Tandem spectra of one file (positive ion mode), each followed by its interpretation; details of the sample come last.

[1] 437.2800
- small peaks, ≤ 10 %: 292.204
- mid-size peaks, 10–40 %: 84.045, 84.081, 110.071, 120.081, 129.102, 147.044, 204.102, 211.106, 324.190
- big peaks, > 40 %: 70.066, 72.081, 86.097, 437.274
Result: Fragments with one fitting formula: 120.081 C8H10N+, 110.071 C5H8N3+, 86.097 C5H12N+, 84.081 C5H10N+, 84.045 C4H6NO+, 72.081 C4H10N+, 70.066 C4H8N+. Possible markers: 120.081 (phenylalanine immonium), 110.071 (histidine immonium), 86.097 (leucine or isoleucine immonium). Tentative formulas, best first: C27H37N2O3+ 0.40. Elutes at 180 s.

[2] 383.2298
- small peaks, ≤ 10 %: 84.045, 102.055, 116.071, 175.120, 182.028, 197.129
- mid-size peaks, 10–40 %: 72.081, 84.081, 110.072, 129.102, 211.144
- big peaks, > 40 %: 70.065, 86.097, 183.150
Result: Ion formula probably C18H31N4O5+. Another ion of the same compound would help confirm this. Estimated probability 0.51. Elutes at 92 s.
Peaks:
70.065 C4H8N+
72.081 C4H10N+
84.045 C4H6NO+
84.081 C5H10N+
86.097 C5H12N+
102.055 C4H8NO2+
110.072 C5H8N3+
116.071 C5H10NO2+
175.120 C6H15N4O2+
183.150 C10H19N2O+
197.129 C10H17N2O2+
211.144 C11H19N2O2+

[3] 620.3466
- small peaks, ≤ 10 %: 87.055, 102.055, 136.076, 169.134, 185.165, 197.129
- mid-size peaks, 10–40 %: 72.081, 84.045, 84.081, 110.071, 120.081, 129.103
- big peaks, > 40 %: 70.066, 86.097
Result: Fragments with one fitting formula: 169.134 C9H17N2O+, 136.076 C8H10NO+, 120.081 C8H10N+, 110.071 C5H8N3+, 102.055 C4H8NO2+, 86.097 C5H12N+, 84.081 C5H10N+, 84.045 C4H6NO+, 72.081 C4H10N+, 70.066 C4H8N+. Possible markers: 120.081 (phenylalanine immonium), 86.097 (leucine or isoleucine immonium), 70.066 (proline immonium). Elutes at 217 s.

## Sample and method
Organism: Mus musculus
Acquired on: Q Exactive
Extract: methanol-water (1:1)
Method: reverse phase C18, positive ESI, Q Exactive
Material: duodenum
Project: ABX 3D Mouse Plates 1-16
